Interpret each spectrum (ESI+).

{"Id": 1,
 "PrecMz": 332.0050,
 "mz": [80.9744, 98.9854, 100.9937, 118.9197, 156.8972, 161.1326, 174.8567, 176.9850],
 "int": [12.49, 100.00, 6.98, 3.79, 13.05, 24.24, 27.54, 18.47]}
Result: Likely inorganic or metal-containing ion. Confidence 0.80. RT 25.0 min.

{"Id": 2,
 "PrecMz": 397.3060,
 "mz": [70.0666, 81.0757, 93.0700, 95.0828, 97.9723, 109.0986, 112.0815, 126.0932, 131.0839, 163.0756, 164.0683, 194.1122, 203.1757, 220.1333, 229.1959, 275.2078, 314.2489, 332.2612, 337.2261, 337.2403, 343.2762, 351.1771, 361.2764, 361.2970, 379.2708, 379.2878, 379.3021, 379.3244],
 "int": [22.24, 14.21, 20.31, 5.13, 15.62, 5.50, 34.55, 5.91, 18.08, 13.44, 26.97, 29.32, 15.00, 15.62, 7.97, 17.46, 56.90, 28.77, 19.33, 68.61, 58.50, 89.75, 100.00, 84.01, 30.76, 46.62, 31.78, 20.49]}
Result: Precursor loses 3 H2O to 343.2762. Low-mass fragments fit 93.0700 C7H9+. RT 24.7 min.

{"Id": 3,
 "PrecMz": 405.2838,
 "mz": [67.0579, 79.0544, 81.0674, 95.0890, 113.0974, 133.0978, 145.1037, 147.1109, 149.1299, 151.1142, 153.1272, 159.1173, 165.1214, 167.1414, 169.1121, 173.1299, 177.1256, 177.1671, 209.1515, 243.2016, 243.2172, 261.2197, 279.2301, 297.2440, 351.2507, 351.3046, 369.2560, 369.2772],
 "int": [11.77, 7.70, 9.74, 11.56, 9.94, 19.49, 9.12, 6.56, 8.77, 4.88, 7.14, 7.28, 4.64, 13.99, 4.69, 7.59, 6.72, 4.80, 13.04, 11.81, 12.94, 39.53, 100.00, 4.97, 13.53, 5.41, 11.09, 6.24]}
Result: Low-mass fragments fit 159.1173 C12H15+, 113.0974 C7H13O+, 79.0544 C6H7+. RT 24.2 min.

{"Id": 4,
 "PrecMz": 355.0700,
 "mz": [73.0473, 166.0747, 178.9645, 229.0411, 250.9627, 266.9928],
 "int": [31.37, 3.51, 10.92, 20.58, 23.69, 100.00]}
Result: Likely siloxane background ion. Confidence 0.95. RT 25.0 min.

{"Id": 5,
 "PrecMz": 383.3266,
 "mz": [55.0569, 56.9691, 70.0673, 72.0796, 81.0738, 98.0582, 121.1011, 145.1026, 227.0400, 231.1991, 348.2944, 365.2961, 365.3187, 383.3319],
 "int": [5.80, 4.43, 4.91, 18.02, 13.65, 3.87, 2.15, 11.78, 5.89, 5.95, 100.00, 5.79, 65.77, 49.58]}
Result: Precursor loses H2O to 365.3187. Low-mass fragments fit 145.1026 C11H13+. RT 24.1 min.

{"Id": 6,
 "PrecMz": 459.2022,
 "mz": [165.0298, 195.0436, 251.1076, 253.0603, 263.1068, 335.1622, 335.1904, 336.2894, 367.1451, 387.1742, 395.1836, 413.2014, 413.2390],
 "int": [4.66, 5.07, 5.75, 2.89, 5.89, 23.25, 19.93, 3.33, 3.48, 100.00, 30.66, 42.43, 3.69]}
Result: Ranked ion formulas (unconfirmed): C26H27N4O4+ (92% of fragment height). RT 24.2 min.

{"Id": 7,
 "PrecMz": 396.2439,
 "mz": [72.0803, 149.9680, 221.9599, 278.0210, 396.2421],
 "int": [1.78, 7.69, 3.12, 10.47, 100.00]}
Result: Best ion formula, uncertain: C20H36NaO6+. What was isolated is the M+1 isotope of that ion. RT 24.8 min.

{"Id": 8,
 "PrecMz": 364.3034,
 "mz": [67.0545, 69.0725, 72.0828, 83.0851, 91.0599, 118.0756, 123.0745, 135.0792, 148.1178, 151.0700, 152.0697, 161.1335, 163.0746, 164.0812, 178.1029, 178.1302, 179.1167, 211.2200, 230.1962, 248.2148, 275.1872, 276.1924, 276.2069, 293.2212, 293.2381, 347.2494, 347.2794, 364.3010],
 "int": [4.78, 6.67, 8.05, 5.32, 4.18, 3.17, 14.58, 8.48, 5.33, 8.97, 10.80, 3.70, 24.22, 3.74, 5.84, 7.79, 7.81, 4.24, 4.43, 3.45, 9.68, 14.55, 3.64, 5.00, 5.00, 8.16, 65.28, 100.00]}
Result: Best ion formula, uncertain: C22H39N2O2+. What was isolated is the M+1 isotope of that ion. RT 24.3 min.

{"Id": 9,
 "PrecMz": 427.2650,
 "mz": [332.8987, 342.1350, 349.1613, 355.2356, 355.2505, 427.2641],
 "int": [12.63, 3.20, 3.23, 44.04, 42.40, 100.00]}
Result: Best ion formula, uncertain: C21H40NaO7+. This ion alone may not settle the call. RT 24.3 min.

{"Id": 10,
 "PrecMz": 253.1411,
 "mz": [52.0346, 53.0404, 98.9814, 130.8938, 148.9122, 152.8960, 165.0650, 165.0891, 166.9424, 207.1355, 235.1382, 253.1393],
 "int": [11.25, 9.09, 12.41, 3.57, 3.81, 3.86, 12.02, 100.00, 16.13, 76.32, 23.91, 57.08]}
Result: Precursor loses CH2O2 to 207.1355. RT 24.6 min.

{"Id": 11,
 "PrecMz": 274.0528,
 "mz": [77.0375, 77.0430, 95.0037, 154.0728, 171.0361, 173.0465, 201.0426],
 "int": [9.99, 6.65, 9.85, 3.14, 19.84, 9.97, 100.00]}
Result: Ranked ion formulas (unconfirmed): C14H12NO3S+ (83% of fragment height). The first would be C14H11NO3S as [M+H]+. RT 24.2 min.

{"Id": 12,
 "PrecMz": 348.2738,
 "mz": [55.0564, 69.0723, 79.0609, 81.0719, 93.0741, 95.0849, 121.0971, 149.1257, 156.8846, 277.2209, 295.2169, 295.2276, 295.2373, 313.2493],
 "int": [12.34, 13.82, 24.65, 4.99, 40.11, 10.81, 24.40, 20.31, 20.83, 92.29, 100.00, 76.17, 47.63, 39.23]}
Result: Best ion formula, uncertain: C18H38NO5+. Some main peaks are unassigned, so the spectrum may be mixed. RT 24.5 min.

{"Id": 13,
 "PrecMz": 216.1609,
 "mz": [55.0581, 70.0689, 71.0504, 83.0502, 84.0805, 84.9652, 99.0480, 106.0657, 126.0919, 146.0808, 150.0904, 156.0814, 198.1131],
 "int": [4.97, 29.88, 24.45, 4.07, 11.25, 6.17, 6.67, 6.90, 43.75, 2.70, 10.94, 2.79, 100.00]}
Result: Best ion formula, uncertain: C11H22NO3+. RT 24.6 min.

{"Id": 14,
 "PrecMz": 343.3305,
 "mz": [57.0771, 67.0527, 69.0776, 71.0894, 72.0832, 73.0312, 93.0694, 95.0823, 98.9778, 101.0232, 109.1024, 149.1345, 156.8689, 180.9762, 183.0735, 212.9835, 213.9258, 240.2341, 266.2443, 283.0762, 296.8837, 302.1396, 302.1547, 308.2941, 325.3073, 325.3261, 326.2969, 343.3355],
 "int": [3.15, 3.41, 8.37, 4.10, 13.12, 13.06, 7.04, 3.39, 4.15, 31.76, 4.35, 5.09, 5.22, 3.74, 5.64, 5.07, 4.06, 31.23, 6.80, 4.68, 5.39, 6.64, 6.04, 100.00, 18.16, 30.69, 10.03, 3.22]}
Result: Precursor loses H2O + NH3 to 308.2941. Low-mass fragments fit 101.0232 C4H5O3+. RT 24.9 min.

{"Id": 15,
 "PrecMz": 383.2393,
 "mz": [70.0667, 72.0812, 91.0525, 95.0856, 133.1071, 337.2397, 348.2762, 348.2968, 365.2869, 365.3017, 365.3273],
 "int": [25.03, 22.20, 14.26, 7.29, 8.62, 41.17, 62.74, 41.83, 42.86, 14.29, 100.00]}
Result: Low-mass fragments fit 95.0856 C7H11+, 72.0812 C4H10N+. RT 24.8 min.

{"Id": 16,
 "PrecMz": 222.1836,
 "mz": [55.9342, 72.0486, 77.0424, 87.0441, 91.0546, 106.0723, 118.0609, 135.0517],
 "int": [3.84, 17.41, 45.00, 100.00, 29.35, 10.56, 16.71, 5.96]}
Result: Not annotated. RT 24.3 min.

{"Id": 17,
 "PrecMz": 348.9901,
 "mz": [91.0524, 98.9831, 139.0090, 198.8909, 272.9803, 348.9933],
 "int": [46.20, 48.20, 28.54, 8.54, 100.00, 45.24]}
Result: Best ion formula, uncertain: C9H18Cl3NaO4P+. This ion alone may not settle the call. RT 25.0 min.

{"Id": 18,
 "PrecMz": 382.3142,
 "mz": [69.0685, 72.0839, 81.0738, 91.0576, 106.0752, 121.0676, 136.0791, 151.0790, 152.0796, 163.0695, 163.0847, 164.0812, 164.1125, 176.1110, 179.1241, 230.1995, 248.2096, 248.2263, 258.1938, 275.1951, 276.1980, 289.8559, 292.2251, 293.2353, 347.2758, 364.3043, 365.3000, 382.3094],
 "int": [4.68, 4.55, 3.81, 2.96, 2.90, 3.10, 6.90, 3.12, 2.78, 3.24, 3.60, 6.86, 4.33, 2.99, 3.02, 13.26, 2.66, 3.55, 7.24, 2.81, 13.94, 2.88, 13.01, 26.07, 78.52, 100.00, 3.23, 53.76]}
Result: Best ion formula, uncertain: C22H41N2O3+. What was isolated is the M+1 isotope of that ion. RT 24.3 min.

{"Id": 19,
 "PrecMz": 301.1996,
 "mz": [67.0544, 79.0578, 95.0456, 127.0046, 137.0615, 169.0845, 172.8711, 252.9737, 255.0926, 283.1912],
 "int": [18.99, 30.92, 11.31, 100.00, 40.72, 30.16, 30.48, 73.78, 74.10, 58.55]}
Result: Precursor loses H2O to 283.1912. Low-mass fragments fit 67.0544 C5H7+. RT 24.1 min.

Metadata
Source given for the study: vinegar
Instrument: Agilent 5977B,  TripleTOF5600
Material: commercial vinegar
Dataset: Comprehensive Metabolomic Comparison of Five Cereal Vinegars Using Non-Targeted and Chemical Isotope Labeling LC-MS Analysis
